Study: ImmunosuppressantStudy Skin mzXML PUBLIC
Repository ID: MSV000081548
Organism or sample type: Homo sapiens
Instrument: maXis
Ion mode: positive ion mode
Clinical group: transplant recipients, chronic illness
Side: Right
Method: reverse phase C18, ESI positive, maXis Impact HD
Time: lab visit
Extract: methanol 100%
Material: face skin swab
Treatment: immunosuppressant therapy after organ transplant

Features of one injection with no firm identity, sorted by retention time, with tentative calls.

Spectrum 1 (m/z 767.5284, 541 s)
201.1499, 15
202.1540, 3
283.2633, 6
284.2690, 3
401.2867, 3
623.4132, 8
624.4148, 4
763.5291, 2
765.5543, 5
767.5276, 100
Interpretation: Unassigned.

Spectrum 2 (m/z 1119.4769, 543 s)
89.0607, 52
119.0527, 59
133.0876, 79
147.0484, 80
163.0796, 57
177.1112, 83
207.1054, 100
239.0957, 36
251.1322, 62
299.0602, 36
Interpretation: By mass alone: 89.0607 C4H9O2+.

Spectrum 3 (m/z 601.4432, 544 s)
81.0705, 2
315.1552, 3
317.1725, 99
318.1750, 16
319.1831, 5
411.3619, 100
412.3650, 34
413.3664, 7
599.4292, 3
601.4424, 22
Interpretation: Best ion formula, uncertain: C37H61O6+. This scan alone may not settle the call.

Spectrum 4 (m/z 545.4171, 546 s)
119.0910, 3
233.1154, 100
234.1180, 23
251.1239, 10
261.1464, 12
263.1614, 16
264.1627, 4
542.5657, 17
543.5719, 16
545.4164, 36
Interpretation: Best ion formula, uncertain: C34H57O5+. This scan alone may not settle the call.

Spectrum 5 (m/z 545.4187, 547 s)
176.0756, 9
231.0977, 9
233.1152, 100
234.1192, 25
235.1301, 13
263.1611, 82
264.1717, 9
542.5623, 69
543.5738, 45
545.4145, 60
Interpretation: No confident match or formula.

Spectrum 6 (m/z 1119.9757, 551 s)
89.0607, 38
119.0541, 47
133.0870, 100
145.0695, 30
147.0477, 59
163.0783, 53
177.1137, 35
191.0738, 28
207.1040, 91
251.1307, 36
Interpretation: By mass alone: 133.0870 C6H13O3+, 89.0607 C4H9O2+.

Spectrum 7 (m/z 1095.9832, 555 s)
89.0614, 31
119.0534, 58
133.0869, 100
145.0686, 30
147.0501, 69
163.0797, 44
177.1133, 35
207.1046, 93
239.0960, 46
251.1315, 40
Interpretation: By mass alone: 133.0869 C6H13O3+.

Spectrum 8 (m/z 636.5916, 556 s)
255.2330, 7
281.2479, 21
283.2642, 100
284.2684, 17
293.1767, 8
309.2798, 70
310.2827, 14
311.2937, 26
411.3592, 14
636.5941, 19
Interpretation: C40H78NO4+; most likely C40H78NO4 as [M]+. No structure assigned. Class: Fatty Acyls. (p = 0.82).
Peaks: 636.5941 = C40H78NO4+ precursor | 311.2937 = C20H39O2+ | 309.2798 = C20H37O2+ | 283.2642 = C18H35O2+ | 281.2479 = C18H33O2+ | 255.2330 = C16H31O2+
Possible structures for C40H78NO4 [M]+ (probability): 0.21 CCCCCCCCC=CCCCCCCCC(=O)OCC[N+](C)(C)CCOC(=O)CCCCCCCCCCCCCCC (in silico) | 0.79 something else

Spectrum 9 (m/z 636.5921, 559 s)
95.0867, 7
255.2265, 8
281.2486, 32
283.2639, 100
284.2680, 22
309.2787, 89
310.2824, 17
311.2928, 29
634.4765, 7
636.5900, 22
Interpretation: C40H78NO4+; most likely C40H78NO4 as [M]+. No structure assigned. Class: Fatty Acyls. (p = 0.83).
Peaks: 636.5900 = C40H78NO4+ precursor | 311.2928 = C20H39O2+ | 309.2787 = C20H37O2+ | 283.2639 = C18H35O2+ | 281.2486 = C18H33O2+
Possible structures for C40H78NO4 [M]+ (probability): 0.21 CCCCCCCCC=CCCCCCCCC(=O)OCC[N+](C)(C)CCOC(=O)CCCCCCCCCCCCCCC (in silico) | 0.79 something else

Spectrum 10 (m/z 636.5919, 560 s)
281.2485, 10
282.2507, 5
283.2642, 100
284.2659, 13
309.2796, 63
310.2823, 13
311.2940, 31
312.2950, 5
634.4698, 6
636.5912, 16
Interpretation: C40H78NO4+; most likely C40H78NO4 as [M]+. No structure assigned. Class: Fatty Acyls. (p = 0.83).
Peaks: 636.5912 = C40H78NO4+ precursor | 311.2940 = C20H39O2+ | 309.2796 = C20H37O2+ | 283.2642 = C18H35O2+ | 281.2485 = C18H33O2+
Possible structures for C40H78NO4 [M]+ (probability): 0.21 CCCCCCCCC=CCCCCCCCC(=O)OCC[N+](C)(C)CCOC(=O)CCCCCCCCCCCCCCC (in silico) | 0.79 something else

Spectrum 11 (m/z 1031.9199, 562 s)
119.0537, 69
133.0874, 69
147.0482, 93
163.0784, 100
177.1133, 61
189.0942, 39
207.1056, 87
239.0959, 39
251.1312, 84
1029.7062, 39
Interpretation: Unassigned.

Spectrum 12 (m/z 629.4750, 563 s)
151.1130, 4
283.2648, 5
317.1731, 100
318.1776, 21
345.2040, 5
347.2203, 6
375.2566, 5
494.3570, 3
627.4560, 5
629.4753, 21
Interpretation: C37H66NaO6+; most likely C37H66O6 as [M+Na]+. No structure assigned. This ion alone may not settle the call. (p = 0.76).
Peaks: 629.4753 = C37H66NaO6+ precursor | 283.2648 = C18H35O2+

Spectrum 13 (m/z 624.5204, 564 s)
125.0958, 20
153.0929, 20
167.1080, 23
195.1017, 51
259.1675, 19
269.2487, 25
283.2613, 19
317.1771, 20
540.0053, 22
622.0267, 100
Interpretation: Best ion formula, uncertain: C37H70NO6+. This scan alone may not settle the call.

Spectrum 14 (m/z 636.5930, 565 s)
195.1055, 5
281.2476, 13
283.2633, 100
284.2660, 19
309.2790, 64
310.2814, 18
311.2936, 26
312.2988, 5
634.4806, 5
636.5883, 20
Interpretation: C40H78NO4+; most likely C40H78NO4 as [M]+. No structure assigned. Class: Fatty Acyls. (p = 0.83).
Peaks: 636.5883 = C40H78NO4+ precursor | 311.2936 = C20H39O2+ | 309.2790 = C20H37O2+ | 283.2633 = C18H35O2+ | 281.2476 = C18H33O2+
Possible structures for C40H78NO4 [M]+ (probability): 0.21 CCCCCCCCC=CCCCCCCCC(=O)OCC[N+](C)(C)CCOC(=O)CCCCCCCCCCCCCCC (in silico) | 0.79 something else

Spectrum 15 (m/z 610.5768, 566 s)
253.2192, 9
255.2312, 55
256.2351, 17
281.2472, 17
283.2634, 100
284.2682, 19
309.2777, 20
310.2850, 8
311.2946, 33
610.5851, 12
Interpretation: Best ion formula, uncertain: C38H76NO4+. (p = 0.82).
Peaks: 311.2946 = C20H39O2+ | 309.2777 = C20H37O2+ | 283.2634 = C18H35O2+ | 281.2472 = C18H33O2+ | 255.2312 = C16H31O2+
Possible structures (probability): 0.20 ethyl 12-[(Z)-octadec-9-enoyl]oxyoctadecanoate, CCCCCCCCC=CCCCCCCCC(=O)OC(CCCCCC)CCCCCCCCCCC(=O)OCC as [M+NH4]+ | 0.17 bis(2-hexadecanoyloxyethyl)-dimethylazanium, CCCCCCCCCCCCCCCC(=O)OCC[N+](C)(C)CCOC(=O)CCCCCCCCCCCCCCC as [M]+ | 0.10 2-[(Z)-octadec-9-enoyl]oxyicosanoic acid, CCCCCCCCC=CCCCCCCCC(=O)OC(CCCCCCCCCCCCCCCCCC)C(=O)O as [M+NH4]+ | 0.03 ethyl (E)-18-octadecanoyloxyoctadec-9-enoate, CCCCCCCCCCCCCCCCCC(=O)OCCCCCCCCC=CCCCCCCCC(=O)OCC as [M+NH4]+ | 0.50 something else
